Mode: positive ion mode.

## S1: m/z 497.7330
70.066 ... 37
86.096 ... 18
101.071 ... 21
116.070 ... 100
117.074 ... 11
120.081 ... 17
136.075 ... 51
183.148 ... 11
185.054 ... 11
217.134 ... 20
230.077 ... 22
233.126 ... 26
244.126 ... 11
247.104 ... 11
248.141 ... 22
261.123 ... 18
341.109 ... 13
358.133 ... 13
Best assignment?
Fragments with one fitting formula: 120.081 C8H10N+, 116.070 C5H10NO2+, 101.071 C4H9N2O+, 86.096 C5H12N+, 70.066 C4H8N+. Possible markers: 120.081 (phenylalanine immonium), 86.096 (leucine or isoleucine immonium), 70.066 (proline immonium). Retention time: 3.6 min.

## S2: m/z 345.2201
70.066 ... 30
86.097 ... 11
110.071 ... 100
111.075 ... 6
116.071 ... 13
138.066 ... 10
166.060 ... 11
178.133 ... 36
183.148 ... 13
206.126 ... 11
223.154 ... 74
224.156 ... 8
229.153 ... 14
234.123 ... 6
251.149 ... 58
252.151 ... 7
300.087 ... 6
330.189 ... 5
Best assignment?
Reads as magnesium adduct ion (MgC13H34N2O5Na+). (p = 0.51). Retention time: 3.7 min.

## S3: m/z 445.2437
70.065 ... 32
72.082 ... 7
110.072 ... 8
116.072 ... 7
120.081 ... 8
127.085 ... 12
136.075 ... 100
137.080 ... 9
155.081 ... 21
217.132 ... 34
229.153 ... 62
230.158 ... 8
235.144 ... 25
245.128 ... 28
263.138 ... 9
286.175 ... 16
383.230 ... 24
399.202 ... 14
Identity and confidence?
Tentative composition C25H34NO6+. The selected precursor is its M+1 isotope peak. (p = 0.55). Retention time: 3.6 min.

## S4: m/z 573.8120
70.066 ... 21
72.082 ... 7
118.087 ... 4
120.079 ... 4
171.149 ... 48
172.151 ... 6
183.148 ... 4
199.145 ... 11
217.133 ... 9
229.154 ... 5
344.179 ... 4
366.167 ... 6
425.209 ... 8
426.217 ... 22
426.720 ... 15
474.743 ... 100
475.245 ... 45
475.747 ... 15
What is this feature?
Fragments with one fitting formula: 72.082 C4H10N+, 70.066 C4H8N+. Possible markers: 70.066 (proline immonium). Retention time: 3.7 min.

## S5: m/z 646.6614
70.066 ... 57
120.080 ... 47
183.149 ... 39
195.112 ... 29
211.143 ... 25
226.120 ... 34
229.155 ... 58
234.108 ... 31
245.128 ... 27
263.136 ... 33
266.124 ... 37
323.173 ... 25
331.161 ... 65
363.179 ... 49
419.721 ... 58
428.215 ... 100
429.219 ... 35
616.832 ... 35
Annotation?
Fragments with one fitting formula: 70.066 C4H8N+. Possible markers: 70.066 (proline immonium). Retention time: 3.5 min.

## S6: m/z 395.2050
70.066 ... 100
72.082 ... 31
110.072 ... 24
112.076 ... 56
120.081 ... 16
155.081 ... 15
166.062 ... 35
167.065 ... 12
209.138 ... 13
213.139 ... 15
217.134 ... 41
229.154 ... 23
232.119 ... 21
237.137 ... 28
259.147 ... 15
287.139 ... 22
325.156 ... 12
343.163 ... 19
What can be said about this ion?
Fragments with one fitting formula: 120.081 C8H10N+, 72.082 C4H10N+, 70.066 C4H8N+. Possible markers: 120.081 (phenylalanine immonium), 70.066 (proline immonium). Retention time: 3.8 min.

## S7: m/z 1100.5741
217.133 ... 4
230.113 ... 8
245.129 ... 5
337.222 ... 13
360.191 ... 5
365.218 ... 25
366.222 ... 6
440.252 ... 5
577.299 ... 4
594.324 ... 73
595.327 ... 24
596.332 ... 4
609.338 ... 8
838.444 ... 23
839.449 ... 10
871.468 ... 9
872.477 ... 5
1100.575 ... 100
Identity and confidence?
Composition C55H78N11O13+; not identified further. Retention time: 3.6 min.

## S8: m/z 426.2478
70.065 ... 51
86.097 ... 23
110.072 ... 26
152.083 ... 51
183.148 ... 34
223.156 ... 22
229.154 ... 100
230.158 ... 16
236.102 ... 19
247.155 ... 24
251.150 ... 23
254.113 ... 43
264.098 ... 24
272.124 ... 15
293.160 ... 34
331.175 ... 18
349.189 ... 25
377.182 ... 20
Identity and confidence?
Fragments with one fitting formula: 86.097 C5H12N+, 70.065 C4H8N+. Possible markers: 86.097 (leucine or isoleucine immonium), 70.065 (proline immonium). Retention time: 3.6 min.

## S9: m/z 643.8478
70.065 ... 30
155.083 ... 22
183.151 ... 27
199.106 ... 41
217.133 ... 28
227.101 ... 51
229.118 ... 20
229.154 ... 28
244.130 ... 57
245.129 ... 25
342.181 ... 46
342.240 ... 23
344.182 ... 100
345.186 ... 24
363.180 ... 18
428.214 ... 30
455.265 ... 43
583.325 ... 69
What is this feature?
Fragments with one fitting formula: 70.065 C4H8N+. Possible markers: 70.065 (proline immonium). Retention time: 3.7 min.

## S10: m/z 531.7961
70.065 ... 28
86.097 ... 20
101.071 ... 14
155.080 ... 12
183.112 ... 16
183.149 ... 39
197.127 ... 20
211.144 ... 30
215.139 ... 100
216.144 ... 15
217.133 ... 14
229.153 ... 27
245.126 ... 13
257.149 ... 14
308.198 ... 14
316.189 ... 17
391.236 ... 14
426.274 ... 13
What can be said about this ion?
Fragments with one fitting formula: 101.071 C4H9N2O+, 86.097 C5H12N+, 70.065 C4H8N+. Possible markers: 86.097 (leucine or isoleucine immonium), 70.065 (proline immonium). Retention time: 3.8 min.

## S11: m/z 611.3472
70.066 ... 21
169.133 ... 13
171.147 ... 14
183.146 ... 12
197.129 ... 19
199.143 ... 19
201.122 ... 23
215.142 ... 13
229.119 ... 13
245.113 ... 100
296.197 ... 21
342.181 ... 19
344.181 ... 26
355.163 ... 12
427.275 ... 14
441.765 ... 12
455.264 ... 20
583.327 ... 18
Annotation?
Fragments with one fitting formula: 70.066 C4H8N+. Possible markers: 70.066 (proline immonium). Retention time: 3.9 min.

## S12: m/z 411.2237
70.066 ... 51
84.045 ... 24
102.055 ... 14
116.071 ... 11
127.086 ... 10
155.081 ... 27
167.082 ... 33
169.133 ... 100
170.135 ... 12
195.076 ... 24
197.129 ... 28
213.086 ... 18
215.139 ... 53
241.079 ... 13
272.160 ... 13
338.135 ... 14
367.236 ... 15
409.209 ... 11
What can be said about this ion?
Precursor loses CO2 to 367.236. Fragments with one fitting formula: 116.071 C5H10NO2+, 102.055 C4H8NO2+, 84.045 C4H6NO+, 70.066 C4H8N+. Possible markers: 84.045 (glutamate or glutamine fragment), 70.066 (proline immonium). Retention time: 3.5 min.

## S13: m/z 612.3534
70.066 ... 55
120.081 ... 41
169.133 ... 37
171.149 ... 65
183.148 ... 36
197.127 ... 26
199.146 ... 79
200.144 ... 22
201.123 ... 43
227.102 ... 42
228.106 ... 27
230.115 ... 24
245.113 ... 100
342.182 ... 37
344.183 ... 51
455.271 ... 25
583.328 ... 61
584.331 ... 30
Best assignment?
Fragments with one fitting formula: 120.081 C8H10N+, 70.066 C4H8N+. Possible markers: 120.081 (phenylalanine immonium), 70.066 (proline immonium). Retention time: 3.9 min.

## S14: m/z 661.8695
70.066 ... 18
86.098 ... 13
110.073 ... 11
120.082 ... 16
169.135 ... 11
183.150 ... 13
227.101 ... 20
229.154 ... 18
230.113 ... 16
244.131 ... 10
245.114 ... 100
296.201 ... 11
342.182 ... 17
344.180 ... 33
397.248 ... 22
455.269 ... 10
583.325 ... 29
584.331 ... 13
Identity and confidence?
Fragments with one fitting formula: 169.135 C9H17N2O+, 70.066 C4H8N+. Possible markers: 70.066 (proline immonium). Retention time: 3.9 min.

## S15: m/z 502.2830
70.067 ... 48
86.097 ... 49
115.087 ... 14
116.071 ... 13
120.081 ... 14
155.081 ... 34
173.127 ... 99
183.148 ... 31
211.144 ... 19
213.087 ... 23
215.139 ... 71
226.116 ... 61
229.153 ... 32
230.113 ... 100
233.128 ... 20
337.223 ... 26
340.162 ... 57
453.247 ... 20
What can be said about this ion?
Fragments with one fitting formula: 120.081 C8H10N+, 116.071 C5H10NO2+, 115.087 C5H11N2O+, 86.097 C5H12N+. Possible markers: 86.097 (leucine or isoleucine immonium). Retention time: 3.4 min.

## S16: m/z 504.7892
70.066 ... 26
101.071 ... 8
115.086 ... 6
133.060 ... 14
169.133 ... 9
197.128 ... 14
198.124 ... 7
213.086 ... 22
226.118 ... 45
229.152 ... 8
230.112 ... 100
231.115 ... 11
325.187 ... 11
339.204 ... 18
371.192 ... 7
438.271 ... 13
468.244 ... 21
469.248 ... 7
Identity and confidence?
Fragments with one fitting formula: 115.086 C5H11N2O+, 101.071 C4H9N2O+, 70.066 C4H8N+. Possible markers: 70.066 (proline immonium). Retention time: 3.3 min.

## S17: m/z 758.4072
199.107 ... 9 = C9H15N2O3+
217.132 ... 19 = C13H17N2O+
227.102 ... 24
228.105 ... 3
229.116 ... 4
245.126 ... 12
247.128 ... 4
268.165 ... 10 = C13H22N3O3+
326.170 ... 3
344.181 ... 100
345.184 ... 19
387.238 ... 4
415.233 ... 4
471.222 ... 4
491.250 ... 6
588.302 ... 37
589.306 ... 13
758.407 ... 15 = C37H56N7O10+ (precursor)
Annotation?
C37H56N7O10+; most likely C37H55N7O10 as [M+H]+. No structure assigned. Class: Carboxylic acids and derivatives. (p = 0.88). Retention time: 3.3 min.
Possible structures for C37H55N7O10 [M+H]+ (probability): CC(NC(=O)C(N)C(C)C)C(=O)N1CCCC1C(=O)NC(Cc1ccccc1)C(=O)N1CCCC1C(=O)NC(CCC(=O)O)C(=O)NC(C(=O)O)C(C)C (in silico): 22% | not listed: 78%

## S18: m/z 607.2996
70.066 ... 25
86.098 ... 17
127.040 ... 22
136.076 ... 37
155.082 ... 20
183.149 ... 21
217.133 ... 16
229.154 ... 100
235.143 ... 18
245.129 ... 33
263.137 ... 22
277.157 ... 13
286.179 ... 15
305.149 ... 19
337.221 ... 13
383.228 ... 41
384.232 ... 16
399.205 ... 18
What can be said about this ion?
Fragments with one fitting formula: 86.098 C5H12N+, 70.066 C4H8N+. Possible markers: 86.098 (leucine or isoleucine immonium), 70.066 (proline immonium). Retention time: 4.0 min.

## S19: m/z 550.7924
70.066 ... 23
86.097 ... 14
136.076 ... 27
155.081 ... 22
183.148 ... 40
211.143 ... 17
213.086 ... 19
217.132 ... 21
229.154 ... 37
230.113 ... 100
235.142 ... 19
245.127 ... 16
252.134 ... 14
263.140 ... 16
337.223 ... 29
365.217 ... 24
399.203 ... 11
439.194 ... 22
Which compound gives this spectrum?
Fragments with one fitting formula: 86.097 C5H12N+, 70.066 C4H8N+. Possible markers: 70.066 (proline immonium). Retention time: 3.4 min.

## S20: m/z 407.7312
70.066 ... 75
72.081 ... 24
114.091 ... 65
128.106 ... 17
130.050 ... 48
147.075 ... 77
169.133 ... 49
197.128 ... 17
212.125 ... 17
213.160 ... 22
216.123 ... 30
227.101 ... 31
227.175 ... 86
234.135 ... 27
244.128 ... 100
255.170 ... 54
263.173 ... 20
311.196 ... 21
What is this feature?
Fragments with one fitting formula: 147.075 C5H11N2O3+, 72.081 C4H10N+, 70.066 C4H8N+. Possible markers: 70.066 (proline immonium). Retention time: 3.4 min.

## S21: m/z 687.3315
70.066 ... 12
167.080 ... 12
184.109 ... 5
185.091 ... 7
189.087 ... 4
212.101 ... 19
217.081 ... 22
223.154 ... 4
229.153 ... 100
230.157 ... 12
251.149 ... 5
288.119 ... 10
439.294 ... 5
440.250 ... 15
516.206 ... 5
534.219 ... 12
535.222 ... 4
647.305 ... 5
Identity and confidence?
Fragments with one fitting formula: 70.066 C4H8N+. Retention time: 3.6 min.

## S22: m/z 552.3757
70.066 ... 13 = C4H8N+
86.097 ... 12 = C5H12N+
116.071 ... 9 = C5H10NO2+
136.075 ... 10 = C8H10NO+
155.081 ... 7 = C7H11N2O2+
183.149 ... 44 = C10H19N2O+
211.143 ... 37 = C11H19N2O2+
212.145 ... 8
215.139 ... 5 = C10H19N2O3+
217.134 ... 8 = C13H17N2O+
229.154 ... 100 = C11H21N2O3+
230.112 ... 13 = C9H16N3O4+
230.158 ... 11
231.097 ... 12 = C9H15N2O5+
235.147 ... 6 = C18H19+
324.227 ... 8 = C17H30N3O3+
337.224 ... 9 = C17H29N4O3+
552.375 ... 16 = C28H50N5O6+ (precursor)
Best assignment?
C28H50N5O6+; most likely C28H49N5O6 as [M+H]+. No structure assigned. (p = 0.89). Retention time: 3.7 min.
Possible structures for C28H49N5O6 [M+H]+ (probability): CC(C)CC(N)C(=O)N1CCCC1C(=O)NC(CC(C)C)C(=O)N1CCCC1C(=O)NC(CC(C)C)C(=O)O: 11% | CCC(C)C(N)C(=O)N1CCCC1C(=O)NC(C(=O)N1CCCC1C(=O)NC(C(=O)O)C(C)CC)C(C)CC (in silico): 4% | not listed: 85%

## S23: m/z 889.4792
70.066 ... 17 = C4H8N+
215.140 ... 9 = C10H19N2O3+
217.133 ... 17 = C13H17N2O+
229.153 ... 29
230.116 ... 11
244.129 ... 8
245.126 ... 16
263.138 ... 15
286.178 ... 11
344.181 ... 13
360.191 ... 30
383.228 ... 100
384.232 ... 13
627.350 ... 47
628.352 ... 21
711.380 ... 8
790.410 ... 8 = C41H56N7O9+ loss of C5H9NO
889.481 ... 50 = C46H65N8O10+ (precursor)
Which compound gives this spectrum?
Tentatively CCC(C)C(NC(=O)C1CCCN1C(=O)CNC(=O)C1CCCN1C(=O)C(Cc1ccccc1)NC(=O)C1CCCN1C(=O)C(Cc1ccc(O)cc1)NC(=O)C(N)C(C)C)C(=O)O or a related isomer (C46H64N8O10, [M+H]+). Class: Carboxylic acids and derivatives. (p = 0.51). Retention time: 3.9 min.
Possible structures for C46H64N8O10 [M+H]+ (probability): CCC(C)C(NC(=O)C1CCCN1C(=O)CNC(=O)C1CCCN1C(=O)C(Cc1ccccc1)NC(=O)C1CCCN1C(=O)C(Cc1ccc(O)cc1)NC(=O)C(N)C(C)C)C(=O)O: 38% | not listed: 62%

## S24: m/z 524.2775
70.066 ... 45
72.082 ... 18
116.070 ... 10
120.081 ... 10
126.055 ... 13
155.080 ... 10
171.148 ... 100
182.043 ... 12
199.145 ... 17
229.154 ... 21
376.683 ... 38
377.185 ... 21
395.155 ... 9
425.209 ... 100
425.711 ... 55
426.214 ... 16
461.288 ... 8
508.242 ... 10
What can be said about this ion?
Fragments with one fitting formula: 120.081 C8H10N+, 116.070 C5H10NO2+, 72.082 C4H10N+, 70.066 C4H8N+. Possible markers: 70.066 (proline immonium). Retention time: 3.6 min.

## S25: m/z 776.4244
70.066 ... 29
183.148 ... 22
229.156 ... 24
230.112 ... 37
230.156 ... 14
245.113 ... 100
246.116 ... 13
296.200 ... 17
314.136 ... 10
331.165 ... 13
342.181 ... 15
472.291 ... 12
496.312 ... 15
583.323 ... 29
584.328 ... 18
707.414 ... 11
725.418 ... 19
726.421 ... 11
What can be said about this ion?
Fragments with one fitting formula: 70.066 C4H8N+. Possible markers: 70.066 (proline immonium). Retention time: 3.9 min.

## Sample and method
Instrument: impact
Study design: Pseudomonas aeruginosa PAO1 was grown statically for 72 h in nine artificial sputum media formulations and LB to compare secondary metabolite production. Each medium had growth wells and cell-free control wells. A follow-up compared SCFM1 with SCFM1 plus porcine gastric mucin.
Time: 72 h
Medium: LB
Setting: static 24-well plate, 37 C
Run type: medium control
Title: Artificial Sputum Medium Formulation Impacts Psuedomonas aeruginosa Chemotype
